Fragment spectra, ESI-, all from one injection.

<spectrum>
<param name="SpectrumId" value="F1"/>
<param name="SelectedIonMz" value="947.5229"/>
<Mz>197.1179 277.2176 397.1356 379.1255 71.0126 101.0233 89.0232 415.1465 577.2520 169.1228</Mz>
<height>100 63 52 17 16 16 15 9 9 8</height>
<label>"C11H17O3-" "C18H29O2-" "C15H25O12-" "C15H23O11-" "" "" "" "C15H27O13-" "C26H41O14-" "C10H17O2-"</label>
</spectrum>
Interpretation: Ion formula probably C47H79O19-. Collision energy 27.5.

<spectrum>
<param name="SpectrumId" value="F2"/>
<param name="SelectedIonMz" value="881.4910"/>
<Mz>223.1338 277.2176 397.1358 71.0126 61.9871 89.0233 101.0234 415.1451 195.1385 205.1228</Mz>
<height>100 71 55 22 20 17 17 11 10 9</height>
<label>"C13H19O3-" "C18H29O2-" "C15H25O12-" "" "" "" "" "C15H27O13-" "C12H19O2-" "C13H17O2-"</label>
</spectrum>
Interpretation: Ion formula probably C46H73O16-. Collision energy 27.5.

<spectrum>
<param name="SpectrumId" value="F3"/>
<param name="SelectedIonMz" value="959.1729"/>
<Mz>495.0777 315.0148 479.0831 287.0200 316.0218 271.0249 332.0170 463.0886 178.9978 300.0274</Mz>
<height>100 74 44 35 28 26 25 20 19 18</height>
<label>"C21H19O14-" "" "C21H19O13-" "" "C15H8O8-•" "" "C15H8O9-•" "C21H19O12-" "" "C15H8O7-•"</label>
</spectrum>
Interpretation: Ion formula probably C42H39O26-. Collision energy 27.5.

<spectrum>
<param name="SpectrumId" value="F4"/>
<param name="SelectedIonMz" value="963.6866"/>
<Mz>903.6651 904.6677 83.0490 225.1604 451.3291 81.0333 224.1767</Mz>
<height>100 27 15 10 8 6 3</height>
<label>"C48H87N8O8- (C2H4O2 lost)" "" "" "C12H21N2O2-" "" "" ""</label>
</spectrum>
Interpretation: Tentatively O=C1CCCCC(=O)NCCCCCCNC(=O)CCCCC(=O)NCCCCCCNC(=O)CCCCC(=O)NCCCCCCNC(=O)CCCCC(=O)NCCCCCCN1 (C48H88N8O8, [M+CH3COO]-). Collision energy 27.5.
Possible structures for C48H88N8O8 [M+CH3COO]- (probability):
- O=C1CCCCC(=O)NCCCCCCNC(=O)CCCCC(=O)NCCCCCCNC(=O)CCCCC(=O)NCCCCCCNC(=O)CCCCC(=O)NCCCCCCN1, p=68%
- other, p=32%

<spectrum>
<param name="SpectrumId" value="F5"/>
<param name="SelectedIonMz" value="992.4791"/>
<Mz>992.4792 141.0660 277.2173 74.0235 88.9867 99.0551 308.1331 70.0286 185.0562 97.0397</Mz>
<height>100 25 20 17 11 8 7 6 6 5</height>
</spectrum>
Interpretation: Unknown. Collision energy 27.5.

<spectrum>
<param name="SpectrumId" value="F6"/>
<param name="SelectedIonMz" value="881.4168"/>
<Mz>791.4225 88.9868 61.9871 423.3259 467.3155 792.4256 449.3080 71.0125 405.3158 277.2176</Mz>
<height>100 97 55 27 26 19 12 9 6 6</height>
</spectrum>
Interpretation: Ion formula probably C44H65O18-. Collision energy 27.5.

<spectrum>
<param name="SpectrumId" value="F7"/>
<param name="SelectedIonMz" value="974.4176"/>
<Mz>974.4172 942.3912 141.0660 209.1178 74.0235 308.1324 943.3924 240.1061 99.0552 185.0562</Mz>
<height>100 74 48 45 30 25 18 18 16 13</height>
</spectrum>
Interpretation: Neutral losses: CH4O to 942.3912. Collision energy 27.5.

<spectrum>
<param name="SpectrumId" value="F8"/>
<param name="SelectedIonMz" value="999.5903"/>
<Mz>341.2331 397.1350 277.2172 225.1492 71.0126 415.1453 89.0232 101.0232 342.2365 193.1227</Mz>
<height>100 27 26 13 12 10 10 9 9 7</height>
<label>"C19H33O5-" "C15H25O12-" "C18H29O2-" "C13H21O3-" "" "C15H27O13-" "" "" "" "C12H17O2-"</label>
</spectrum>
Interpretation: Ion formula probably C52H87O18-. Collision energy 27.5.

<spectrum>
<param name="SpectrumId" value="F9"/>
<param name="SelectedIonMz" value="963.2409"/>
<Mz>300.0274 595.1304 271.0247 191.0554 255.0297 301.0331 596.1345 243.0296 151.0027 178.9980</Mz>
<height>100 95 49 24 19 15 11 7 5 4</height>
<label>"C15H8O7-•" "C26H27O16-" "" "C7H11O6-" "" "" "" "C13H7O5-" "" ""</label>
</spectrum>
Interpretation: Likely formula C43H48O25 ([M-H]-, ion C43H47O25-). Likely class: Flavonoids. Collision energy 27.5.

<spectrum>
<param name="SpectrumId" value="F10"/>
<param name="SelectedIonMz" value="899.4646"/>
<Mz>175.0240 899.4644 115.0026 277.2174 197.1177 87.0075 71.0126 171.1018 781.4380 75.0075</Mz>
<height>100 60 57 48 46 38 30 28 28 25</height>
<label>"C6H7O6-" "C45H71O18- (precursor)" "" "C18H29O2-" "C11H17O3-" "" "" "C9H15O3-" "C41H65O14-" ""</label>
</spectrum>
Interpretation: Ion formula probably C45H71O18-. Collision energy 27.5.

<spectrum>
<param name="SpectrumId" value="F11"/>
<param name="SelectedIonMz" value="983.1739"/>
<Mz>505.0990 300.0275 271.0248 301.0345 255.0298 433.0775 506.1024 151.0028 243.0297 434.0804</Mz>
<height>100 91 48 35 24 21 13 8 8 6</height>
<label>"C23H21O13-" "C15H8O7-•" "" "C15H9O7-" "" "C20H17O11-" "" "" "C13H7O5-" ""</label>
</spectrum>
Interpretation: Ion formula probably C44H39O26-. Likely class: Flavonoids. Collision energy 27.5.

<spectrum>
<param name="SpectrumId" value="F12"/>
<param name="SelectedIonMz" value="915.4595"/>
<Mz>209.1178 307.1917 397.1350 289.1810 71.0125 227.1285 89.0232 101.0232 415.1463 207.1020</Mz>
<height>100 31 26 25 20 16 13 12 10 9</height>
<label>"C12H17O3-" "C18H27O4-" "C15H25O12-" "C18H25O3-" "" "C12H19O4-" "" "" "C15H27O13-" "C12H15O3-"</label>
</spectrum>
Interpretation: Ion formula probably C45H71O19-. Collision energy 27.5.

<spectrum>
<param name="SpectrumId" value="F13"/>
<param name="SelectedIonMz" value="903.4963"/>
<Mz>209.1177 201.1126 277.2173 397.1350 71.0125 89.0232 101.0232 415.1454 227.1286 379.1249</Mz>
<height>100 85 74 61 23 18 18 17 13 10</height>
<label>"C12H17O3-" "C10H17O4-" "C18H29O2-" "C15H25O12-" "" "" "" "C15H27O13-" "C12H19O4-" "C15H23O11-"</label>
</spectrum>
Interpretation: Ion formula probably C45H75O18-. Collision energy 27.5.

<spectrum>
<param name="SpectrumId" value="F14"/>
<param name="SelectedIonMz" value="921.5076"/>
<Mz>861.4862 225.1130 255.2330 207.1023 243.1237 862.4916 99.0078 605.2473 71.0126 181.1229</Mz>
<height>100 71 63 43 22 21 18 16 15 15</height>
<label>"C43H73O17- (C2H4O2 lost)" "C12H17O4-" "C16H31O2-" "C12H15O3-" "C12H19O5-" "" "" "C27H41O15-" "" "C11H17O2-"</label>
</spectrum>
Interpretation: Ion formula probably C45H77O19-. Collision energy 27.5.

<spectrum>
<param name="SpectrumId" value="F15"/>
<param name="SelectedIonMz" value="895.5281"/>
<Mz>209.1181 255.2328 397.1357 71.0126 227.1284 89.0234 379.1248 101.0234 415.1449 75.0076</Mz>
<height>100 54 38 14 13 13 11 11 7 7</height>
<label>"C12H17O3-" "C16H31O2-" "C15H25O12-" "" "C12H19O4-" "" "C15H23O11-" "" "C15H27O13-" ""</label>
</spectrum>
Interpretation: Ion formula probably C44H79O18-. Collision energy 27.5.

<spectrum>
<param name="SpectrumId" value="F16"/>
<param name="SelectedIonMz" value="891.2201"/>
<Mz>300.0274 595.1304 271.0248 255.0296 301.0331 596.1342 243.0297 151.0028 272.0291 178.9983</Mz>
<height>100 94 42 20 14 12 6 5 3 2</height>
<label>"C15H8O7-•" "C26H27O16-" "" "" "" "" "C13H7O5-" "" "" ""</label>
</spectrum>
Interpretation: Ion formula probably C40H43O23-. Likely class: Flavonoids. Collision energy 27.5.

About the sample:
Study organism: Kadsura longipedunculata
Acquired on: Q Exactive
Title: Reference metabolome of Kadsura longipedunculata, several tissues, redundant spectra removed
